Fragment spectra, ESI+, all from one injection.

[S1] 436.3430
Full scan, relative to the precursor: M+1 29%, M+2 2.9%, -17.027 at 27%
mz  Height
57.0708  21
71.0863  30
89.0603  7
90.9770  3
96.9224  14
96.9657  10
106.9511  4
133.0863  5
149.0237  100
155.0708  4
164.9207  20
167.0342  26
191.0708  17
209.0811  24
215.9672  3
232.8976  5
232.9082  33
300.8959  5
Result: [M+NH4]+ of C26H42O4; a weak lead is Diisononyl phthalate, CC(C)CCCCCCOC(=O)c1ccccc1C(=O)OCCCCCCC(C)C or something close to it. Class: Benzene and substituted derivatives. Retention 820 s. CE 27.5.
Possible structures for C26H42O4 [M+NH4]+ (probability): Diisononyl phthalate, CC(C)CCCCCCOC(=O)c1ccccc1C(=O)OCCCCCCC(C)C, p=0.27; 3-O-pentadecyl 1-O-propyl benzene-1,3-dicarboxylate, CCCCCCCCCCCCCCCOC(=O)c1cccc(C(=O)OCCC)c1, p=0.03; Dinonyl phthalate, CCCCCCCCCOC(=O)c1ccccc1C(=O)OCCCCCCCCC, p=0.03; Octyl decyl phthalate, CCCCCCCCCCOC(=O)c1ccccc1C(=O)OCCCCCCCC, p=0.03; not listed, p=0.64
Annotated peaks: m/z 57.0708 C4H9+; m/z 71.0863 C5H11+; m/z 149.0237 C8H5O3+; m/z 167.0342 C8H7O4+; m/z 191.0708 C11H11O3+; m/z 209.0811 C11H13O4+

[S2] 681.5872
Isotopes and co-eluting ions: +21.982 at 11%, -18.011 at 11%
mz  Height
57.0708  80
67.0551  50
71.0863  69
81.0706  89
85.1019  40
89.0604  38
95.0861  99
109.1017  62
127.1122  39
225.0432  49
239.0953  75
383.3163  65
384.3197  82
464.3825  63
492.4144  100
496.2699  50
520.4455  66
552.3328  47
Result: Ion formula C41H78NO6+; adduct and structure open. What was isolated is the M+1 isotope of that ion. Retention 820 s. CE 27.5.

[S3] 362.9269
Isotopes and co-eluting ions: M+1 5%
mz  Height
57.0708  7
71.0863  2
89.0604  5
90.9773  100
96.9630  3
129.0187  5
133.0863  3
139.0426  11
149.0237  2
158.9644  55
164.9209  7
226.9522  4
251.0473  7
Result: Reads as salt cluster ion (C5H5O10Na6+). Retention 821 s. CE 27.5.

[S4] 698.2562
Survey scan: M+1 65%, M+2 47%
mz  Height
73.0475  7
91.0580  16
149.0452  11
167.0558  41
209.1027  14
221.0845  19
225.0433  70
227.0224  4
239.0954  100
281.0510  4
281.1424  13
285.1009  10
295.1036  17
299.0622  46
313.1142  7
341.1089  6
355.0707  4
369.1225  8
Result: Reads as siloxane background ion. Retention 822 s. CE 27.5.

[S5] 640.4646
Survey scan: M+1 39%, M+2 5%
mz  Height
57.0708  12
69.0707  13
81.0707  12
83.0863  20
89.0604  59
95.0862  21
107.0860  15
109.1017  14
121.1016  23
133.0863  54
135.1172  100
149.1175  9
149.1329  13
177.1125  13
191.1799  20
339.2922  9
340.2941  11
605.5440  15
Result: Best ion formula, uncertain: C32H66NO11+. The call may need more than this one scan. Retention 823 s. CE 27.5.
Annotated peaks: m/z 57.0708 C4H9+; m/z 69.0707 C5H9+; m/z 81.0707 C6H9+; m/z 83.0863 C6H11+; m/z 89.0604 C4H9O2+; m/z 95.0862 C7H11+; m/z 107.0860 C8H11+; m/z 109.1017 C8H13+; m/z 133.0863 C6H13O3+; m/z 177.1125 C8H17O4+; m/z 191.1799 C14H23+; m/z 339.2922 C21H39O3+

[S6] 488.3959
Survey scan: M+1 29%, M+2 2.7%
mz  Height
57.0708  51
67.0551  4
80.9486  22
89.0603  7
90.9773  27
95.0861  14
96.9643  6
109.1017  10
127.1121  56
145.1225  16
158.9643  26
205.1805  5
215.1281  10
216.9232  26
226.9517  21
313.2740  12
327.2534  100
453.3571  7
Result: Best ion formula, uncertain: C27H54NO6+. Retention 824 s. CE 27.5.
Annotated peaks: m/z 57.0708 C4H9+; m/z 67.0551 C5H7+; m/z 95.0861 C7H11+; m/z 109.1017 C8H13+; m/z 127.1121 C8H15O+; m/z 145.1225 C8H17O2+; m/z 205.1805 C11H25O3+; m/z 215.1281 C11H19O4+; m/z 327.2534 C19H35O4+

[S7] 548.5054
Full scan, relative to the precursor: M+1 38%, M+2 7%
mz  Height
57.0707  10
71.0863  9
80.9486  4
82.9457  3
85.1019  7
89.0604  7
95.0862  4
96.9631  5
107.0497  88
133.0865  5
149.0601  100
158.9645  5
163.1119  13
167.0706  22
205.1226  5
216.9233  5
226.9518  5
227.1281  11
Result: [M+NH4]+ of C35H62O3; probably Irganox 1076, CCCCCCCCCCCCCCCCCCOC(=O)CCc1cc(C(C)(C)C)c(O)c(C(C)(C)C)c1 or a near isomer. Class: Fatty Acyls. Retention 824 s. CE 27.5.
Possible structures for C35H62O3 [M+NH4]+ (probability): Irganox 1076, CCCCCCCCCCCCCCCCCCOC(=O)CCc1cc(C(C)(C)C)c(O)c(C(C)(C)C)c1, p=0.82; not listed, p=0.18
Annotated peaks: m/z 57.0707 C4H9+; m/z 71.0863 C5H11+; m/z 85.1019 C6H13+; m/z 107.0497 C7H7O+; m/z 149.0601 C9H9O2+; m/z 163.1119 C11H15O+; m/z 167.0706 C9H11O3+; m/z 205.1226 C13H17O2+

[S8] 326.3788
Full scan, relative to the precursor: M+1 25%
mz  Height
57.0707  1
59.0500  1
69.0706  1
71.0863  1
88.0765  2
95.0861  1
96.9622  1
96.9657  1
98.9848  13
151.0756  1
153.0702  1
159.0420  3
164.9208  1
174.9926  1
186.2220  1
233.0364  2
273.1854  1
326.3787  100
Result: Best ion formula, uncertain: C22H48N+. Retention 826 s. CE 27.5.

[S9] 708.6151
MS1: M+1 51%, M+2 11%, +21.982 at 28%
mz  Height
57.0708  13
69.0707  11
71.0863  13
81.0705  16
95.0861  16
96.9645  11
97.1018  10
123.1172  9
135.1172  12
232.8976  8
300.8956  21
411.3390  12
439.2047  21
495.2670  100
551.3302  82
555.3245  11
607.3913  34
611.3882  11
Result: Best ion formula, uncertain: C43H82NO6+. Much of the strong signal is not assigned to this ion. Retention 826 s. CE 27.5.

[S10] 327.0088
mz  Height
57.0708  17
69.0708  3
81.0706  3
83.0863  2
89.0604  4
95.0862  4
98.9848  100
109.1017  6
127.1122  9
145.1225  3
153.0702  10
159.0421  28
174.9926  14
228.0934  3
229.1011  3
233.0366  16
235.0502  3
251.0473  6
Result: Best ion formula, uncertain: C9H19Cl3O4P+. The spectrum may be mixed. Retention 827 s. CE 27.5.

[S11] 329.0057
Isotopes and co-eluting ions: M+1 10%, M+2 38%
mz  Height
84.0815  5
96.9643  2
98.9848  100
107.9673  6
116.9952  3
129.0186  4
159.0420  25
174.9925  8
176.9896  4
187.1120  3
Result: Best ion formula, uncertain: C9H19Cl3O4P+. What was isolated is the M+2 isotope of that ion. Retention 827 s. CE 27.5.

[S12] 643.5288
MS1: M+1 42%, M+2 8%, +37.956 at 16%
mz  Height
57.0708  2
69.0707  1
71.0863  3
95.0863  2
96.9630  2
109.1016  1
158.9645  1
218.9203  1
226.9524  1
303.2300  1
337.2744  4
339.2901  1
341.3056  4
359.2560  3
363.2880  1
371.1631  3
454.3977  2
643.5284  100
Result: Likely formula C39H72O5 ([M+Na]+, ion C39H72NaO5+). Class: Glycerolipids. Retention 828 s. CE 27.5.
Annotated peaks: m/z 57.0708 C4H9+; m/z 69.0707 C5H9+; m/z 71.0863 C5H11+; m/z 95.0863 C7H11+; m/z 109.1016 C8H13+; m/z 303.2300 C18H32NaO2+; m/z 337.2744 C21H37O3+; m/z 339.2901 C21H39O3+; m/z 341.3056 C21H41O3+; m/z 363.2880 C21H40NaO3+; m/z 643.5284 C39H72NaO5+ (precursor)

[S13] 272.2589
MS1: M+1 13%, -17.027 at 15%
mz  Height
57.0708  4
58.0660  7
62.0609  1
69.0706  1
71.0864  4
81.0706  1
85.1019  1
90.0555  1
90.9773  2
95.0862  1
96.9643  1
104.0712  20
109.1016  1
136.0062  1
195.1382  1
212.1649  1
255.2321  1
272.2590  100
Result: [M+H]+ of C16H33NO2; a weak lead is 2-(Dodecyldimethylammonio)acetate, CCCCCCCCCCCC[N+](C)(C)CC(=O)[O-] or something close to it. Class: Carboxylic acids and derivatives. Retention 829 s. CE 27.5.
Possible structures for C16H33NO2 [M+H]+ (probability): 2-(Dodecyldimethylammonio)acetate, CCCCCCCCCCCC[N+](C)(C)CC(=O)[O-], p=0.70; not listed, p=0.30
Annotated peaks: m/z 57.0708 C4H9+; m/z 58.0660 C3H8N+; m/z 71.0864 C5H11+; m/z 85.1019 C6H13+; m/z 95.0862 C7H11+; m/z 104.0712 C4H10NO2+; m/z 272.2590 C16H34NO2+ (precursor)

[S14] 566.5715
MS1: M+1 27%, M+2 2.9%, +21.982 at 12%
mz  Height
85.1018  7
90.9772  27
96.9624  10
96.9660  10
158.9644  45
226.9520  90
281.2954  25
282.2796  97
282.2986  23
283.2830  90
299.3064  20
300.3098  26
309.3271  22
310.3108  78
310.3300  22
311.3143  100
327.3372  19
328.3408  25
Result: Ion formula C36H73N2O2+; adduct and structure open. What was isolated is the M+1 isotope of that ion. Retention 830 s. CE 27.5.

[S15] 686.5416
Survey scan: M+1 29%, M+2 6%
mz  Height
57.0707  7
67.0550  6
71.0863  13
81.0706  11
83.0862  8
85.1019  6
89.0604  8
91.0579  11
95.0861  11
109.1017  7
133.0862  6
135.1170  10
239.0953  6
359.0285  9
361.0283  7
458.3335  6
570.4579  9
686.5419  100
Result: Best ion formula, uncertain: C41H74NaO6+. Retention 832 s. CE 27.5.

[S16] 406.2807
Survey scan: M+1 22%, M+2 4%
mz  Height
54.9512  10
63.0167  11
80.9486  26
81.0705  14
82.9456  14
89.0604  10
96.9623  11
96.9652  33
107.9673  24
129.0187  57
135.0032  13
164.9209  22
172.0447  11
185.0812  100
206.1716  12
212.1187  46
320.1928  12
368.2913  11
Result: Likely formula C20H36O7 ([M+NH4]+, ion C20H40NO7+). Retention 833 s. CE 27.5.

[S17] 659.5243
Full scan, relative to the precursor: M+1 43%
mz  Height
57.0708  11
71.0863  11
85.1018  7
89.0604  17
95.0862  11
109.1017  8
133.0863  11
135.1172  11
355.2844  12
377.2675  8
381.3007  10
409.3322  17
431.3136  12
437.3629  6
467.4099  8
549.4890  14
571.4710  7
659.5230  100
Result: Best ion formula, uncertain: C39H72NaO6+. Retention 834 s. CE 27.5.
Annotated peaks: m/z 57.0708 C4H9+; m/z 71.0863 C5H11+; m/z 85.1018 C6H13+; m/z 95.0862 C7H11+; m/z 109.1017 C8H13+; m/z 355.2844 C19H40NaO4+; m/z 377.2675 C21H38NaO4+; m/z 437.3629 C25H50NaO4+; m/z 467.4099 C27H56NaO4+; m/z 571.4710 C35H64NaO4+ (loss of C4H8O2); m/z 659.5230 C39H72NaO6+ (precursor)

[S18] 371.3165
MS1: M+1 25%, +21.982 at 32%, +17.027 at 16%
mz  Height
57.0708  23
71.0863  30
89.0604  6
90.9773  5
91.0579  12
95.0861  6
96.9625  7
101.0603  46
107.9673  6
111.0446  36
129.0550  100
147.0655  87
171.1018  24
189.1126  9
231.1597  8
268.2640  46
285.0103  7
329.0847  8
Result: [M+H]+ of C22H42O4; best candidate, uncertain: Di(2-ethylhexyl) adipate, CCCCC(CC)COC(=O)CCCCC(=O)OCC(CC)CCCC. Class: Fatty Acyls. Retention 834 s. CE 27.5.
Possible structures for C22H42O4 [M+H]+ (probability): Di(2-ethylhexyl) adipate, CCCCC(CC)COC(=O)CCCCC(=O)OCC(CC)CCCC, p=0.67; Dioctyl adipate, CCCCCCCCOC(=O)CCCCC(=O)OCCCCCCCC, p=0.08; not listed, p=0.25
Annotated peaks: m/z 57.0708 C4H9+; m/z 71.0863 C5H11+; m/z 95.0861 C7H11+; m/z 101.0603 C5H9O2+; m/z 111.0446 C6H7O2+; m/z 129.0550 C6H9O3+; m/z 147.0655 C6H11O4+; m/z 171.1018 C9H15O3+; m/z 189.1126 C9H17O4+; m/z 231.1597 C12H23O4+

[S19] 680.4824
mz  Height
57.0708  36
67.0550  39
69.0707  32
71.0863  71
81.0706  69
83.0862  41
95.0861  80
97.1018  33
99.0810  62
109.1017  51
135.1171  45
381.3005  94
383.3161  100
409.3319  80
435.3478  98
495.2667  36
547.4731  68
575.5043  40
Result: Ion formula C42H67NO4P+; adduct and structure open. Another ion of the same compound would help confirm this. The spectrum may be mixed. Retention 834 s. CE 27.5.
Annotated peaks: m/z 57.0708 C4H9+; m/z 67.0550 C5H7+; m/z 69.0707 C5H9+; m/z 71.0863 C5H11+; m/z 81.0706 C6H9+; m/z 83.0862 C6H11+; m/z 95.0861 C7H11+; m/z 97.1018 C7H13+; m/z 99.0810 C6H11O+; m/z 109.1017 C8H13+; m/z 495.2667 C30H40O4P+

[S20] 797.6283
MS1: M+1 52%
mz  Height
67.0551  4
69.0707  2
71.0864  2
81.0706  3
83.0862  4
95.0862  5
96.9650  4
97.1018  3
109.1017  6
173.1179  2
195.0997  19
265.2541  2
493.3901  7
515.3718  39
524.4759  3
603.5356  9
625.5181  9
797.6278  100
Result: Likely formula C48H86O7 ([M+Na]+, ion C48H86NaO7+). Class: Glycerolipids. Retention 835 s. CE 27.5.
Annotated peaks: m/z 67.0551 C5H7+; m/z 69.0707 C5H9+; m/z 71.0864 C5H11+; m/z 81.0706 C6H9+; m/z 83.0862 C6H11+; m/z 95.0862 C7H11+; m/z 97.1018 C7H13+; m/z 109.1017 C8H13+; m/z 173.1179 C9H17O3+; m/z 195.0997 C9H16NaO3+; m/z 265.2541 C18H33O+; m/z 515.3718 C30H52NaO5+; m/z 625.5181 C39H70NaO4+; m/z 797.6278 C48H86NaO7+ (precursor)

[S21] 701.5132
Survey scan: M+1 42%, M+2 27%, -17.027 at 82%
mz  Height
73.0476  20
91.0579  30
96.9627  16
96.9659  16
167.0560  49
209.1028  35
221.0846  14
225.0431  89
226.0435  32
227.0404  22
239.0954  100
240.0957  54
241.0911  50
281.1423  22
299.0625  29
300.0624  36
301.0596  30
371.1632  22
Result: Ion formula C41H74KO6+; adduct and structure open. Another ion of the same compound would help confirm this. Much of the strong signal is not assigned to this ion. Retention 835 s. CE 27.5.

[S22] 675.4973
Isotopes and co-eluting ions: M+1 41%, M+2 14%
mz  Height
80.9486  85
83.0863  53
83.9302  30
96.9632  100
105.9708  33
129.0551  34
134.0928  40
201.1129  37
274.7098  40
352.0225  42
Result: Ion formula C39H72KO6+; adduct and structure open. Another ion of the same compound would help confirm this. Much of the strong signal is not assigned to this ion. Retention 838 s. CE 27.5.

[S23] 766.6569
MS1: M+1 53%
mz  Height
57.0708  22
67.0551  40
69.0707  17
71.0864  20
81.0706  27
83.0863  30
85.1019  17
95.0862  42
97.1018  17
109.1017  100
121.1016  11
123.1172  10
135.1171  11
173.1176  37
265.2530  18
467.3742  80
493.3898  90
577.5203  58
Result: Best ion formula, uncertain: C46H88NO7+. Retention 839 s. CE 27.5.
Annotated peaks: m/z 57.0708 C4H9+; m/z 67.0551 C5H7+; m/z 69.0707 C5H9+; m/z 71.0864 C5H11+; m/z 81.0706 C6H9+; m/z 83.0863 C6H11+; m/z 85.1019 C6H13+; m/z 95.0862 C7H11+; m/z 97.1018 C7H13+; m/z 109.1017 C8H13+; m/z 173.1176 C9H17O3+; m/z 265.2530 C18H33O+; m/z 467.3742 C28H51O5+; m/z 493.3898 C30H53O5+; m/z 577.5203 C37H69O4+

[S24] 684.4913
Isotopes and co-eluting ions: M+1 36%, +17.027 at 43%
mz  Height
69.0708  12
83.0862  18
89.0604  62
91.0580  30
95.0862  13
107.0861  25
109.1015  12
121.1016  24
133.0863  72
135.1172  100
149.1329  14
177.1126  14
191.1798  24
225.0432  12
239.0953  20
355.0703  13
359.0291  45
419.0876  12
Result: Best ion formula, uncertain: C34H70NO12+. The call may need more than this one scan. Retention 842 s. CE 27.5.
Annotated peaks: m/z 69.0708 C5H9+; m/z 83.0862 C6H11+; m/z 89.0604 C4H9O2+; m/z 95.0862 C7H11+; m/z 107.0861 C8H11+; m/z 109.1015 C8H13+; m/z 133.0863 C6H13O3+; m/z 177.1126 C8H17O4+; m/z 191.1798 C14H23+; m/z 239.0953 C15H13NO2+•

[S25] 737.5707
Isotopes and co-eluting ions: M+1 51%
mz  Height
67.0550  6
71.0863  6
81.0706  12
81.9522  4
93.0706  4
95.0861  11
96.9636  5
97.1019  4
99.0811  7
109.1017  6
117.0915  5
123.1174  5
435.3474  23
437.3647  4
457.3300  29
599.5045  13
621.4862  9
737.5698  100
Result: Best ion formula, uncertain: C45H78NaO6+. Retention 843 s. CE 27.5.
Annotated peaks: m/z 67.0550 C5H7+; m/z 71.0863 C5H11+; m/z 81.0706 C6H9+; m/z 93.0706 C7H9+; m/z 95.0861 C7H11+; m/z 97.1019 C7H13+; m/z 99.0811 C6H11O+; m/z 109.1017 C8H13+; m/z 117.0915 C6H13O2+; m/z 437.3647 C27H49O4+; m/z 457.3300 C27H46NaO4+; m/z 621.4862 C39H66NaO4+; m/z 737.5698 C45H78NaO6+ (precursor)

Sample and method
Species: Homo sapiens
MS platform: Thermo Q Exactive Orbitrap
Study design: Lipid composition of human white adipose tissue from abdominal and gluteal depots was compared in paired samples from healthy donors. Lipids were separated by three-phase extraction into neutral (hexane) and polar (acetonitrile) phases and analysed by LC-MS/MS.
Run details: material: adipose tissue; clinical group: healthy; extract: hexane phase (neutral lipids); chromatography: Reversed phase; Thermo Accucore C18 (150 x 2.1mm,2.6um); extraction phase: HEX
Title: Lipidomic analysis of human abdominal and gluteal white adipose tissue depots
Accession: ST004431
